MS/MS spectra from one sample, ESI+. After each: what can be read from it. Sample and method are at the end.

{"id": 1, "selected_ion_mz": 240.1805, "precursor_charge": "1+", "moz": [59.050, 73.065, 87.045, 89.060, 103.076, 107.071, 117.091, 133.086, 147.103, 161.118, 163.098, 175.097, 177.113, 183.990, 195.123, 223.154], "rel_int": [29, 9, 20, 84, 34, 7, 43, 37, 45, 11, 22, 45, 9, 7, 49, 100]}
Tentative composition C10H26NO5+. It comes off at 88 s.
Fragment ions: 59.050 C3H7O+ (loss of C7H19NO4); 73.065 C4H9O+ (loss of C6H17NO4); 87.045 C4H7O2+ (loss of C6H19NO3); 89.060 C4H9O2+ (loss of C6H17NO3); 103.076 C5H11O2+ (loss of C5H15NO3); 107.071 C4H11O3+ (loss of C6H15NO2); 117.091 C6H13O2+ (loss of C4H13NO3); 147.103 C7H15O3+ (loss of C3H11NO2); 161.118 C8H17O3+ (loss of C2H9NO2); 163.098 C7H15O4+ (loss of C3H11NO); 177.113 C8H17O4+ (loss of C2H9NO)

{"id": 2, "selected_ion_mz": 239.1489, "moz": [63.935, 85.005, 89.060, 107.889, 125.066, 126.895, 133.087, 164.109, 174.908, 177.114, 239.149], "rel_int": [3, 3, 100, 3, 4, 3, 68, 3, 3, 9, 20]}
Likely pentaethylene glycol, OCCOCCOCCOCCOCCO (C10H22O6, [M+H]+). Likely class: Organooxygen compounds. It comes off at 83 s.
Fragment ions: 89.060 C4H9O2+ (piece *CCOCCO); 133.087 C6H13O3+ (piece *CCOCCOCCO); 177.114 C8H17O4+ (piece *CCOCCOCCOCCO); 239.149 C10H23O6+ (precursor)
Possible structures for C10H22O6 [M+H]+ (probability): pentaethylene glycol, OCCOCCOCCOCCOCCO, p=0.88; not listed, p=0.12

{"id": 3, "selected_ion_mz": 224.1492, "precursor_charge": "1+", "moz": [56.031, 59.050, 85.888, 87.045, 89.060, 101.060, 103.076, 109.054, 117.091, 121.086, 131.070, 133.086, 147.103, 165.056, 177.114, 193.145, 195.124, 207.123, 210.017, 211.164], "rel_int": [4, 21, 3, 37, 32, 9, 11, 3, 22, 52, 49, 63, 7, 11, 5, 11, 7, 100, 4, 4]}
Tentative composition C9H22NO5+. This spectrum alone may not be enough to confirm it. It comes off at 90 s.
Fragment ions: 59.050 C3H7O+ (loss of C6H15NO4); 87.045 C4H7O2+ (loss of C5H15NO3); 89.060 C4H9O2+ (loss of C5H13NO3); 101.060 C5H9O2+ (loss of C4H13NO3); 103.076 C5H11O2+ (loss of C4H11NO3); 117.091 C6H13O2+ (loss of C3H9NO3); 121.086 C5H13O3+ (loss of C4H9NO2); 131.070 C6H11O3+ (loss of C3H11NO2); 147.103 C7H15O3+ (loss of C2H7NO2); 177.114 C8H17O4+ (loss of CH5NO); 195.124 C8H19O5+ (loss of CH3N)

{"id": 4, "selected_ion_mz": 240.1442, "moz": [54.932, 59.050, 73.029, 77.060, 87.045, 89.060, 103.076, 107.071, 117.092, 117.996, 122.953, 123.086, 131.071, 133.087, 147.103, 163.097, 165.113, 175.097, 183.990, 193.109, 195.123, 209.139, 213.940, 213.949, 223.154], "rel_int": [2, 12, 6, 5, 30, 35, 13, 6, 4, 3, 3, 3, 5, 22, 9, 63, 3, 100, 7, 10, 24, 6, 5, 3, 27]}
Ion C9H22NO6+, likely [M+NH4]+ of C9H18O6; structure open. It comes off at 86 s.

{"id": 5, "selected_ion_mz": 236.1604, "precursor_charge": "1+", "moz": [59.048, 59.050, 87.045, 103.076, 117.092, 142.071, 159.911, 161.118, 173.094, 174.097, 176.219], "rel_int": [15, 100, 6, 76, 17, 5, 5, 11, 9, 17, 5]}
Tentative composition C9H22N3O4+. It comes off at 89 s.
Fragment ions: 59.050 C3H7O+ (loss of C6H15N3O3); 87.045 C4H7O2+ (loss of C5H15N3O2); 103.076 C5H11O2+ (loss of C4H11N3O2); 117.092 C6H13O2+ (loss of C3H9N3O2); 161.118 C8H17O3+ (loss of CH5N3O); 173.094 C7H13N2O3+ (loss of C2H9NO)

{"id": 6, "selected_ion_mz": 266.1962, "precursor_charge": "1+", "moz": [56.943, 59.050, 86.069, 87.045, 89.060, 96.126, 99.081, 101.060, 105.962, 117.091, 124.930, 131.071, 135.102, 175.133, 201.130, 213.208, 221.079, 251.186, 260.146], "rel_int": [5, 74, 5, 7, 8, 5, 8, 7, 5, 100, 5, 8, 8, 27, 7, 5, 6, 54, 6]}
Ion C12H28NO5+, likely [M+NH4]+ of C12H24O5; structure open. Likely class: Organooxygen compounds. A better scan would help confirm this. It comes off at 92 s.
Fragment ions: 59.050 C3H7O+; 87.045 C4H7O2+ (loss of C8H21NO3); 89.060 C4H9O2+ (loss of C8H19NO3); 99.081 C6H11O+ (loss of C6H17NO4); 101.060 C5H9O2+ (loss of C7H19NO3); 117.091 C6H13O2+ (loss of C6H15NO3); 131.071 C6H11O3+ (loss of C6H17NO2); 135.102 C6H15O3+ (loss of C6H13NO2)

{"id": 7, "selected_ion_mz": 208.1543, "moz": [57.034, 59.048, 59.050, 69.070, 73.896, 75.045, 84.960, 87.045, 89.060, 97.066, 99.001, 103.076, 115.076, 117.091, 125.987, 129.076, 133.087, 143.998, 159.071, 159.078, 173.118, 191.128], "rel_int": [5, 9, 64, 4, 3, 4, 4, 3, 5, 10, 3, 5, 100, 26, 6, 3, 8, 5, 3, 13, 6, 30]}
Tentative composition C9H22NO4+. It comes off at 88 s.
Fragment ions: 57.034 C3H5O+ (loss of C6H17NO3); 59.050 C3H7O+ (loss of C6H15NO3); 89.060 C4H9O2+ (loss of C5H13NO2); 97.066 C6H9O+ (loss of C3H13NO3); 103.076 C5H11O2+ (loss of C4H11NO2); 115.076 C6H11O2+ (loss of C3H11NO2); 117.091 C6H13O2+ (loss of C3H9NO2); 133.087 C6H13O3+ (loss of C3H9NO); 173.118 C9H17O3+ (loss of H2O + NH3)

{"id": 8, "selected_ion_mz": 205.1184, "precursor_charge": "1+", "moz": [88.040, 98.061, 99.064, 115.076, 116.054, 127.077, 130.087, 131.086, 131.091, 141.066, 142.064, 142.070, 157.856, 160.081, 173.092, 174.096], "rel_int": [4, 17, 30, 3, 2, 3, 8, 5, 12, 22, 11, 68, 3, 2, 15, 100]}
Tentative composition C8H17N2O4+. This spectrum alone may not be enough to confirm it. Much of the strong signal is not assigned to this ion. It comes off at 86 s.

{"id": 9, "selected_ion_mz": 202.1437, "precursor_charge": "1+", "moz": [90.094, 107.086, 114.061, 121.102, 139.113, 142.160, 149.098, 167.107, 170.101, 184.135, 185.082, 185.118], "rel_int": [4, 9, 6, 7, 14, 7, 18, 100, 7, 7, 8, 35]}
Tentative composition C10H20NO3+. This spectrum alone may not be enough to confirm it. It comes off at 91 s.

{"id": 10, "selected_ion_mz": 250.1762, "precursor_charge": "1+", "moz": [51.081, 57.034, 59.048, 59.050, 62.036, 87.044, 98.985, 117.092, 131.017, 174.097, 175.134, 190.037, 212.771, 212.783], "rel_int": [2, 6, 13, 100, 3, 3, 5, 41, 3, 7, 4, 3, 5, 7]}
Candidate ion formulas, none certain: C10H24N3O4+ 0.53. Assuming C10H24N3O4+: main product ions: 175.134 C9H19O3+, 117.092 C6H13O2+, 59.050 C3H7O+, 57.034 C3H5O+. It comes off at 91 s.

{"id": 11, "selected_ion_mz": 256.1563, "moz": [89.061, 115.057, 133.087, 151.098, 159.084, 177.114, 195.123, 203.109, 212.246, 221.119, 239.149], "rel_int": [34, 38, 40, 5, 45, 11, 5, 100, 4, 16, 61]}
Low-mass fragments fit 133.087 C6H13O3+, 89.061 C4H9O2+. It comes off at 84 s.

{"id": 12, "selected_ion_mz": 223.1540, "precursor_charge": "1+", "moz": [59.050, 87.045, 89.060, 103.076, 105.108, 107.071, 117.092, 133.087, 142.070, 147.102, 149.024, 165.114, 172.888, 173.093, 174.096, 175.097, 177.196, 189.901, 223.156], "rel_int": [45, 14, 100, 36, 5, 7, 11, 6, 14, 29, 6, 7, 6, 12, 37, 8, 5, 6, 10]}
[M+H]+ of C10H22O5; a weak lead is Tetraglyme, COCCOCCOCCOCCOC or something close to it. Likely class: Organooxygen compounds. It comes off at 87 s.
Fragment ions: 59.050 C3H7O+ (loss of C7H16O4); 87.045 C4H7O2+ (loss of C6H16O3); 89.060 C4H9O2+ (loss of C6H14O3); 103.076 C5H11O2+ (loss of C5H12O3); 107.071 C4H11O3+ (loss of C6H12O2); 117.092 C6H13O2+ (loss of C4H10O3); 133.087 C6H13O3+ (loss of C4H10O2); 165.114 C7H17O4+ (loss of C3H6O); 223.156 C10H23O5+ (precursor)
Possible structures for C10H22O5 [M+H]+ (probability): Tetraglyme, COCCOCCOCCOCCOC, p=0.37; CC(O)COC(C)COCCOCCO (in silico), p=0.04; not listed, p=0.59

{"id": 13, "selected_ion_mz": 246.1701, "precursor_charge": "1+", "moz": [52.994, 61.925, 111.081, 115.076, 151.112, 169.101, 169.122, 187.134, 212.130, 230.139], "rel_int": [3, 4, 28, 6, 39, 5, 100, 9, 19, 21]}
Tentative composition C12H24NO4+. It comes off at 91 s.

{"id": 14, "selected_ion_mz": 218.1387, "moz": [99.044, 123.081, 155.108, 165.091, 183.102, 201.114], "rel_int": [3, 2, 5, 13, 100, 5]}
Tentative composition C10H20NO4+. This spectrum alone may not be enough to confirm it. It comes off at 87 s.

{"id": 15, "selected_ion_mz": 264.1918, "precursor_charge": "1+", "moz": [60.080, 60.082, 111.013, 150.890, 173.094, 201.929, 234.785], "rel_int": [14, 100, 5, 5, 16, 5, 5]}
Low-mass fragments fit 60.082 C3H10N+. Candidate ion formulas, none certain: C11H26N3O4+ 0.09. It comes off at 88 s.

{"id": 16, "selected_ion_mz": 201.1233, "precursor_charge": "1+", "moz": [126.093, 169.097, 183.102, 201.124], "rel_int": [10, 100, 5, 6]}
Precursor loses C2H5NO2 to 126.093. Low-mass fragments fit 126.093 C7H12NO+. It comes off at 86 s.

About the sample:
Organism: Komagataella phaffii
MS platform: Q Exactive HF
Study design: Lipidomics of the yeast Komagataella phaffii by reverse-phase LC-MS/MS in positive ion mode. The runs appear to be replicate injections or cultures of one condition, so no group comparison is defined.
Sample metadata: method: reverse phase C18 (HSS T3), positive mode, Q Exactive HF; extract: lipid extract
Dataset: Komagataella phaffii lipids RP 27min
Keywords: yeast, RP, lipids
